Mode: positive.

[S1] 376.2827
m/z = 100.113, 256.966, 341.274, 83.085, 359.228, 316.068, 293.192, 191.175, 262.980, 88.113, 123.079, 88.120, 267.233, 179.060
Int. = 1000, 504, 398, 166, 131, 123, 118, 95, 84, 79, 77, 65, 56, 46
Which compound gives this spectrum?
Small ions: 100.113 C6H14N+, 88.113 C5H14N+, 83.085 C6H11+. No confident formula. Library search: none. RT 0.9 min.

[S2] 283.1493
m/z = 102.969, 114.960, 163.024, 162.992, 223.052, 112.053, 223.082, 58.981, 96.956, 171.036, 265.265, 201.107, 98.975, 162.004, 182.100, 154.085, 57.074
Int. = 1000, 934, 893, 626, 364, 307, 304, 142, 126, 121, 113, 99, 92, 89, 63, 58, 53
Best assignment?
Ion C12H28O3PS+, likely [M+H]+ of C12H27O3PS; structure open. Much of the strong signal is not assigned to this ion. RT 1.0 min.

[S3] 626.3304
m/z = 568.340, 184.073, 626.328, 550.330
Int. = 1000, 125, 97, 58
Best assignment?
Ranked ion formulas (unconfirmed): C28H53NO12P+, score 0.09. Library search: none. RT 1.2 min.

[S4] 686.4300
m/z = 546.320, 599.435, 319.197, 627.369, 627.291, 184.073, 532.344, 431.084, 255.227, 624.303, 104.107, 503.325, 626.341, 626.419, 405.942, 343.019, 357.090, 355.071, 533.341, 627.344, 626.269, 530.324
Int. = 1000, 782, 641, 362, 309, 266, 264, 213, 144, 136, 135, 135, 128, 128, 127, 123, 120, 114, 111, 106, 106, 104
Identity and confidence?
Small ions: 104.107 C5H14NO+. No confident formula. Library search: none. RT 1.9 min.

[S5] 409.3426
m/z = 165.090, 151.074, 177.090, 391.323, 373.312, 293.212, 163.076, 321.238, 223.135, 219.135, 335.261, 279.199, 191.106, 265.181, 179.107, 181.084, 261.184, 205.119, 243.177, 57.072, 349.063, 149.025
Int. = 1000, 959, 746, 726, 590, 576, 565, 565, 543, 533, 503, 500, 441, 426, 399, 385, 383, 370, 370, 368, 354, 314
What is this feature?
No confident formula. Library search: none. RT 1.9 min.

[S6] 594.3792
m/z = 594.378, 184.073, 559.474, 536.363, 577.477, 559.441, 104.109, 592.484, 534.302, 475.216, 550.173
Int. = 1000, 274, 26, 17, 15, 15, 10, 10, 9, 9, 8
annotation = precursor, C5H15NO4P+, -, -, -, -, -, -, -, -, -
Best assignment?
Tentatively the lipid PC 21:1;O (C29H56NO9P, [M+H]+). RT 2.1 min.

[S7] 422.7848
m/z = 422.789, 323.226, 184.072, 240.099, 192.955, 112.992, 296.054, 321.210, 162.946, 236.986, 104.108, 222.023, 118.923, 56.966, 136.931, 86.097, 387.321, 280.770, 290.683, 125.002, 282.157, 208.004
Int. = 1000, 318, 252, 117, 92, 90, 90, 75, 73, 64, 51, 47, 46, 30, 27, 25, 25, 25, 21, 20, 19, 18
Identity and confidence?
Small ions: 104.108 C5H14NO+, 86.097 C5H12N+. Commonly read as 104.108 (choline), though other structures fit. No confident formula. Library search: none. RT 2.4 min.

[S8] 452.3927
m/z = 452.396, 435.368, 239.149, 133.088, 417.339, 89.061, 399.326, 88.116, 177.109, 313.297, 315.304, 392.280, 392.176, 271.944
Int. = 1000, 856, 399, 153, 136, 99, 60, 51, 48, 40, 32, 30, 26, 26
annotation = precursor, C24H51O6+ (loss of NH3), C10H23O6+, -, -, -, -, -, -, -, -, -, -, -
Annotation?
Ion C24H54NO6+, likely [M+NH4]+ of C24H50O6; structure open. This scan alone may not settle the call. RT 2.6 min.
Structure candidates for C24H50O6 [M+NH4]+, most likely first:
  CCCCCCCCCCCCCCOCCOCCOCCOCCOCCO, p=35%
  CCCCCCCCCCCCC(C)OCCOCCOCCOCCOCCO (in silico), p=4%
  not listed, p=61%

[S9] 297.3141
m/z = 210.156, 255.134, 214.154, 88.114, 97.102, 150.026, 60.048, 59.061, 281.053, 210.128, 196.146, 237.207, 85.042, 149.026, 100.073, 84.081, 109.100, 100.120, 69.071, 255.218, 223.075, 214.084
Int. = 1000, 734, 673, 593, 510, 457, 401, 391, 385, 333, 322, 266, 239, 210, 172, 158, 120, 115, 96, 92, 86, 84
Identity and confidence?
Small ions: 97.102 C7H13+, 84.081 C5H10N+, 59.061 C2H7N2+. Commonly read as 84.081 (lysine or pipecolate immonium), though other structures fit. No confident formula. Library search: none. RT 2.6 min.

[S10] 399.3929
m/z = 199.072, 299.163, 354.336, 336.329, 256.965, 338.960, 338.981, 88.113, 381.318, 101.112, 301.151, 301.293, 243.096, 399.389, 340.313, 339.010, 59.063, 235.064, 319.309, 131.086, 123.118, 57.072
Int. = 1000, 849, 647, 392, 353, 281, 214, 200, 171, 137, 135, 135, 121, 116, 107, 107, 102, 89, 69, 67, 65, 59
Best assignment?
Losses from the precursor: C2H7N to 354.336. Small ions: 131.086 C10H11+, 123.118 C9H15+, 88.113 C5H14N+. No confident formula. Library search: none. RT 2.7 min.

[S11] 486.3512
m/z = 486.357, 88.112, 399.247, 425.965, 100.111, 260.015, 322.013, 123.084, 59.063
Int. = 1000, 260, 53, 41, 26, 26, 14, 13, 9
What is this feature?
Small ions: 100.111 C6H14N+, 88.112 C5H14N+. No confident formula. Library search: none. RT 2.8 min.

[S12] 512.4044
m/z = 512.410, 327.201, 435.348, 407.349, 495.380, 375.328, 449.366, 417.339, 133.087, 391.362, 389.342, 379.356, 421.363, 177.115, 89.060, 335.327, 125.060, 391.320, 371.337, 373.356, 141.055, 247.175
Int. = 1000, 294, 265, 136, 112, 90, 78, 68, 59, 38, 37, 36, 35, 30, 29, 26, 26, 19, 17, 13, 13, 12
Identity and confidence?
Losses from the precursor: NH3 to 495.380. Small ions: 133.087 C6H13O3+, 89.060 C4H9O2+. Commonly read as 133.087 (polyethylene glycol unit), though other structures fit. No confident formula. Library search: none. RT 4.9 min.

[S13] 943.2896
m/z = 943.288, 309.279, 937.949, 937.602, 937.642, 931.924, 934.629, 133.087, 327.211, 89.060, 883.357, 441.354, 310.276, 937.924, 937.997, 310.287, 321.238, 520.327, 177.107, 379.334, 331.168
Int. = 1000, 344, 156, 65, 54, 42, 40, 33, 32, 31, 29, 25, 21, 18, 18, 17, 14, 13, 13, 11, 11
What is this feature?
Small ions: 133.087 C6H13O3+, 89.060 C4H9O2+. No confident formula. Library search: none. RT 5.0 min.

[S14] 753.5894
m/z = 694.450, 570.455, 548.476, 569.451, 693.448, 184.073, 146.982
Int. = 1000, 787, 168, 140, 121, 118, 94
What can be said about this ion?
Ion formula probably C43H82N2O6P+. RT 5.6 min.

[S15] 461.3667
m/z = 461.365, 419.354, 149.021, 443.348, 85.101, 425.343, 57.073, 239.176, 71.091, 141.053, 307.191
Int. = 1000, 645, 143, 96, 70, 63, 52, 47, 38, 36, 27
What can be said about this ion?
Losses from the precursor: C2H2O to 419.354. Small ions: 85.101 C6H13+. No confident formula. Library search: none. RT 5.7 min.

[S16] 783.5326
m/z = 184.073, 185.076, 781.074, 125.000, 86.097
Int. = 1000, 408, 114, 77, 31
annotation = C5H15NO4P+, -, -, C2H6O4P+, -
Annotation?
Likely the lipid PC 34:6;O (C42H72NO9P, [M+NH4]+). RT 6.2 min.

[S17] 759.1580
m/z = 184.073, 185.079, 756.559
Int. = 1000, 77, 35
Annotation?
Ranked ion formulas (unconfirmed): C29H36NaO22+, score 0.09. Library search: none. RT 6.7 min.

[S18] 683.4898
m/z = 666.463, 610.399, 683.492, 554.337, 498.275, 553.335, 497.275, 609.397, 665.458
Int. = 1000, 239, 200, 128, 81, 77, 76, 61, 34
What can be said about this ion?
Losses from the precursor: NH3 to 666.463. Ranked ion formulas (unconfirmed): C43H63N4O3+, score 0.16. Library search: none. RT 7.6 min.

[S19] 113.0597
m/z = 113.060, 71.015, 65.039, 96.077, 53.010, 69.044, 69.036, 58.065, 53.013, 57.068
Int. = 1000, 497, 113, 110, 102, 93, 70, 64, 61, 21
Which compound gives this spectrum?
Ion C6H9O2+, likely [M+H]+ of C6H8O2; structure open. RT 8.3 min.

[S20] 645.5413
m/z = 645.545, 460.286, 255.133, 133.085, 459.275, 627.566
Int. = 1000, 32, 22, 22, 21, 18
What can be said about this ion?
Composition C39H74NaO5+; not identified further. Another ion of the same compound would help confirm this. RT 8.5 min.

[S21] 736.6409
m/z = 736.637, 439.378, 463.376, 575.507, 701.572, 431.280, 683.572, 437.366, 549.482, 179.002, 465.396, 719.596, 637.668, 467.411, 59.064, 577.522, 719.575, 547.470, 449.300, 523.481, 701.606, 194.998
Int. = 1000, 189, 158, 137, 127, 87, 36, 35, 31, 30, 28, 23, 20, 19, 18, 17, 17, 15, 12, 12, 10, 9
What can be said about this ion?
No confident formula. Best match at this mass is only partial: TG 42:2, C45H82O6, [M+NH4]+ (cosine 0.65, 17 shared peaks). RT 9.3 min.

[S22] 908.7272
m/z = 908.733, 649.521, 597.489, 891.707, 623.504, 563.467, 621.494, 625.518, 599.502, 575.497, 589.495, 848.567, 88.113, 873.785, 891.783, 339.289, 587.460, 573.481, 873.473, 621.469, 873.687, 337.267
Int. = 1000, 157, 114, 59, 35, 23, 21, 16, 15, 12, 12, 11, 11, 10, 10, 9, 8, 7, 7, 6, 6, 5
annotation = precursor, C43H69O4+, C39H65O4+, C57H95O7+ (loss of NH3), C41H67O4+, C35H63O5+, C37H67NO6+•, C41H69O4+, C39H67O4+, -, C41H65O2+, -, -, -, -, C21H39O3+, -, -, -, -, -, -
What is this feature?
Ion C57H98NO7+, likely [M+NH4]+ of C57H94O7; structure open. This scan alone may not settle the call. RT 9.5 min.

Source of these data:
Species: Rattus norvegicus
Method: RP LC-QTOF
Material: plasma
Study: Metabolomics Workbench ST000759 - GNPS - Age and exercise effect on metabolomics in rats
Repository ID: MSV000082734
